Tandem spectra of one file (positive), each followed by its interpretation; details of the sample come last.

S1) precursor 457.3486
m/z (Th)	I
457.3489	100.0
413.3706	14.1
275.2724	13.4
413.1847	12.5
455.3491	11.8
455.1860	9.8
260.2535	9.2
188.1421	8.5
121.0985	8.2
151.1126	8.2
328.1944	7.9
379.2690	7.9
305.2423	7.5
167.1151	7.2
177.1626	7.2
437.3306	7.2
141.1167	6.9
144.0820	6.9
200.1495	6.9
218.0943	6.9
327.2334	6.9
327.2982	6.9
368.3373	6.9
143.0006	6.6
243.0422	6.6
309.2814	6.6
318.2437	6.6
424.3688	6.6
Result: Tentative composition C24H50NaO6+. This ion alone may not settle the call. RT 444 s.

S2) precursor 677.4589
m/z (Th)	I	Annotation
365.1348	100.0
677.4599	87.7	precursor
337.1025	66.5
338.1041	20.0
366.1404	15.8
414.3896	6.6
229.1441	6.4	C12H21O4+
299.2487	6.4
367.1490	6.4
647.8984	6.4
341.1710	5.9
598.4882	5.9
365.0629	5.7
368.3104	5.7
413.1642	5.7
551.3956	5.7
171.0054	5.4
205.1559	5.4	C14H21O+
491.8369	5.4
675.4822	5.4
163.0738	5.2	C10H11O2+
189.1168	5.2
193.1269	5.2
473.3716	5.2
199.1317	5.0	C11H19O3+
231.1770	5.0
271.2103	5.0
344.9897	5.0
Result: Tentative composition C34H70KO10+. This ion alone may not settle the call. Estimated probability 0.73. RT 476 s.

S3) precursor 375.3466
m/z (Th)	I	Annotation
151.0953	100.0	C6H15O4+
133.0834	30.8
375.3453	11.5	precursor
134.0896	9.0
152.0978	8.1
183.2088	6.4	C13H27+
155.1788	5.4	C11H23+
169.1969	5.4
107.0686	5.1	C4H11O3+
127.1502	4.9
113.1311	4.6	C8H17+
372.3083	3.9
220.9307	3.7
89.0594	3.6
189.1284	3.6
359.2788	3.6
153.1051	3.4
337.0975	3.4
125.1297	3.1
149.0569	3.1
225.2536	3.1
313.3154	3.1
141.1631	3.0
184.1816	3.0
200.9912	3.0
226.2610	3.0
329.1998	3.0
372.8225	3.0
Result: Tentatively 2-[2-(2-hexadecoxyethoxy)ethoxy]ethanol, CCCCCCCCCCCCCCCCOCCOCCOCCO or a related isomer (C22H46O4, [M+H]+). Estimated probability 0.50. RT 484 s.
Possible structures for C22H46O4 [M+H]+ (probability): 50% 2-[2-(2-hexadecoxyethoxy)ethoxy]ethanol, CCCCCCCCCCCCCCCCOCCOCCOCCO | 5% 2-[2-[2-(2-hexyldecoxy)ethoxy]ethoxy]ethanol, CCCCCCCCC(CCCCCC)COCCOCCOCCO | 45% something else

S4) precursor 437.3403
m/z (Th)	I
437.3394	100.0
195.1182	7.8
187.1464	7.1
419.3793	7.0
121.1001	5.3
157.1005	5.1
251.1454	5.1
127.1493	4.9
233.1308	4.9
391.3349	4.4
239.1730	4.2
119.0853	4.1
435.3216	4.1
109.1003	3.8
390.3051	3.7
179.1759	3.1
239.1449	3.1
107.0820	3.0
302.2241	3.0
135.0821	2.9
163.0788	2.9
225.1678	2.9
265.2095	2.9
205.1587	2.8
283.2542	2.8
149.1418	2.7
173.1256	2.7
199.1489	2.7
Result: Tentative composition C30H45O2+. RT 486 s.

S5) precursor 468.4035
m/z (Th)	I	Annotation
195.1363	100.0	C12H19O2+
177.1252	57.0	C12H17O+
451.3801	32.3	C28H51O4+
196.1386	26.7
175.0149	23.9
159.1155	17.1	C12H15+
315.1726	16.3
135.1158	14.9	C10H15+
111.0781	11.8	C7H11O+
121.0638	11.2	C8H9O+
178.1252	11.2
107.0851	11.0	C8H11+
133.0999	7.6	C10H13+
427.3640	6.7
430.8645	6.7
452.3784	6.7
92.0200	6.5
137.0954	6.5	C9H13O+
149.1325	6.5	C11H17+
153.0950	6.5
171.0757	6.5
181.1160	6.5
242.0607	6.5
433.3617	6.5	C28H49O3+
287.8990	6.2
136.1194	5.9
195.8747	5.9
209.1506	5.9	C13H21O2+
Result: Tentative composition C28H54NO4+. Estimated probability 0.63. RT 541 s.

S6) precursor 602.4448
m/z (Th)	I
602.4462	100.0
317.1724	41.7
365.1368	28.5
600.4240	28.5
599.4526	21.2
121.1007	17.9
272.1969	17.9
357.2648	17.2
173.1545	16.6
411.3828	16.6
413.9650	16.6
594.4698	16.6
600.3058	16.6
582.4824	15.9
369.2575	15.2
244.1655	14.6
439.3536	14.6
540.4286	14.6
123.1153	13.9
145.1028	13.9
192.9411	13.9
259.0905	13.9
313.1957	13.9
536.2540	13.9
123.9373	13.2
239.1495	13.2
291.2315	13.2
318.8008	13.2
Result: Tentative composition C36H60NO6+. RT 566 s.

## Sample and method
Source: Homo sapiens
Acquired on: maXis
Material: skin swab
Data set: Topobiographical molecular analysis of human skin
